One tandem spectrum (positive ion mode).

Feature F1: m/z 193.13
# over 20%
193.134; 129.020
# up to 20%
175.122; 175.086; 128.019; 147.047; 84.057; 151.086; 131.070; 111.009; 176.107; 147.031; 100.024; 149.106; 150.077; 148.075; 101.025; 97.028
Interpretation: By mass alone: 150.077 C6H8N5+. Formula: undetermined. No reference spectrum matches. RT 0.6 min.
